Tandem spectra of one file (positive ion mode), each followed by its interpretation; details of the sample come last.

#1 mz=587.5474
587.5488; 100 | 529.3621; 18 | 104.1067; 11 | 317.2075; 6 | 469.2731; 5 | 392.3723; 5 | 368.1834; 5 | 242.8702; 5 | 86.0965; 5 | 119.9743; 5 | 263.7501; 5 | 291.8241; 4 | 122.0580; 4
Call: Composition C36H72N2NaO2+; not identified further. This ion alone may not settle the call. Elutes at 587 s.

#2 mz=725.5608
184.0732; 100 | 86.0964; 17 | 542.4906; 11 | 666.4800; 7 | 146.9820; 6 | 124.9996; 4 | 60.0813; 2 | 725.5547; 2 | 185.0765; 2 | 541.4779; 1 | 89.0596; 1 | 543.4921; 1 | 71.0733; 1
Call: Likely the lipid SM 36:4;O2 (C41H77N2O6P, [M+H]+). Elutes at 594 s.
Fragment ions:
  725.5547 precursor
  184.0732 C5H15NO4P+
  124.9996 C2H6O4P+
  86.0964 C5H12N+

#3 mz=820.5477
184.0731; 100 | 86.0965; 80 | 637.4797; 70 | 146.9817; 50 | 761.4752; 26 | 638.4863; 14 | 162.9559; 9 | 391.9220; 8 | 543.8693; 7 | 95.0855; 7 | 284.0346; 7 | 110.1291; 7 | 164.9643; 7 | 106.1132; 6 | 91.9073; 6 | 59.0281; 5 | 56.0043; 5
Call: Best ion formula, uncertain: C44H80NNaO9P+. Elutes at 604 s.
Fragment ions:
  761.4752 C41H71NaO9P+ (C3H9N lost)
  638.4863 C35H70NNaO5P+
  146.9817 C2H5NaO4P+
  95.0855 C7H11+
  86.0965 C5H12N+

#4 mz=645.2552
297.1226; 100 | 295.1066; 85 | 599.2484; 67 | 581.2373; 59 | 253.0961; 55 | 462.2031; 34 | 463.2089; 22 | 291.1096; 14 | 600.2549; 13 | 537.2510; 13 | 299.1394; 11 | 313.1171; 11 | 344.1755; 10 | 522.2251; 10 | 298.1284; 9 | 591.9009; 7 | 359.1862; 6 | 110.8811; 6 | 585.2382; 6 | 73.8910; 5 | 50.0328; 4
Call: Best ion formula, uncertain: C34H37N4O9+. Elutes at 605 s.
Fragment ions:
  599.2484 C33H35N4O7+ (CH2O2 lost)
  581.2373 C33H33N4O6+ (CH2O2 + H2O lost)
  537.2510 C32H33N4O4+
  463.2089 C23H31N2O8+
  462.2031 C26H28N3O5+
  344.1755 C22H22N3O+
  313.1171 C17H17N2O4+
  299.1394 C17H19N2O3+
  297.1226 C17H17N2O3+
  295.1066 C17H15N2O3+
  291.1096 C13H15N4O4+
  253.0961 C15H13N2O2+

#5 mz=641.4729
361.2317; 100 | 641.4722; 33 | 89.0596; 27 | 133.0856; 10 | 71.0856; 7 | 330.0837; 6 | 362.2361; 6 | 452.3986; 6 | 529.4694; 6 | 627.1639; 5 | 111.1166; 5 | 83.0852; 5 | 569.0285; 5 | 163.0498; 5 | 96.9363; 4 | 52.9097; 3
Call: Candidate ion formulas, none certain: C35H65N2O8+ (score 0.43, explains 76%). Low-mass fragments fit 111.1166 C8H15+, 89.0596 C4H9O2+, 83.0852 C6H11+, 71.0856 C5H11+. Elutes at 620 s.

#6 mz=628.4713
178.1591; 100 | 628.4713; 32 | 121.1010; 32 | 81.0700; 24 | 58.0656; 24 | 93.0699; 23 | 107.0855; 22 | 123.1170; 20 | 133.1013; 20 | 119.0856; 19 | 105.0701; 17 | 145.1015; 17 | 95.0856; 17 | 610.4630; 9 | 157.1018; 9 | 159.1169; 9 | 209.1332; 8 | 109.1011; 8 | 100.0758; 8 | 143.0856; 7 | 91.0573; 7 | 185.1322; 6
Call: Candidate ion formulas, none certain: C42H62NO3+ (score 0.79, explains 97%); C34H66N3O5S+ (score 0.20, explains 100%). If C42H62NO3+: peaks explained: 610.4630 C42H60NO2+, 209.1332 C16H17+, 185.1322 C14H17+, 178.1591 C12H20N+, 159.1169 C12H15+, 157.1018 C12H13+, 145.1015 C11H13+, 143.0856 C11H11+, 133.1013 C10H13+, 123.1170 C9H15+, 121.1010 C9H13+, 119.0856 C9H11+, 109.1011 C8H13+, 107.0855 C8H11+, 105.0701 C8H9+, 100.0758 C5H10NO+, 95.0856 C7H11+, 93.0699 C7H9+, 81.0700 C6H9+, 58.0656 C3H8N+. Elutes at 630 s.

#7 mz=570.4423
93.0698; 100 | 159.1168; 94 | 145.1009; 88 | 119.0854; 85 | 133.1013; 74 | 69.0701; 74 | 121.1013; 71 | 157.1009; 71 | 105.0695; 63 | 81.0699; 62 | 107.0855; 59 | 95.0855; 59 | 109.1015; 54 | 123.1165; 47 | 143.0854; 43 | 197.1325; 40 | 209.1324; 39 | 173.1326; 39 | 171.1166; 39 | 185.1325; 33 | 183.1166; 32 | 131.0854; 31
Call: Candidate ion formulas, none certain: C36H61NO2P+ (score 0.15, explains 100%). Low-mass fragments fit 173.1326 C13H17+, 171.1166 C13H15+, 159.1168 C12H15+, 157.1009 C12H13+, 145.1009 C11H13+, 143.0854 C11H11+, 133.1013 C10H13+, 131.0854 C10H11+, 123.1165 C9H15+, 121.1013 C9H13+, 119.0854 C9H11+, 109.1015 C8H13+, 107.0855 C8H11+, 105.0695 C8H9+, 95.0855 C7H11+, 93.0698 C7H9+, 81.0699 C6H9+, 69.0701 C5H9+. Elutes at 630 s.

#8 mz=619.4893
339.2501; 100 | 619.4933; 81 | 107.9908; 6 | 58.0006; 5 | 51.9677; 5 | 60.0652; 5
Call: Best ion formula, uncertain: C36H68NaO6+. Elutes at 632 s.
Fragment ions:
  619.4933 precursor
  339.2501 C18H36NaO4+

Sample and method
Species: Homo sapiens
MS platform: Q Exactive
Method: Luna 1.6 um C18 PS
Dose: dilution factor 1
Material: serum (NIST SRM 1950)
Extract: 80% ethanol
Data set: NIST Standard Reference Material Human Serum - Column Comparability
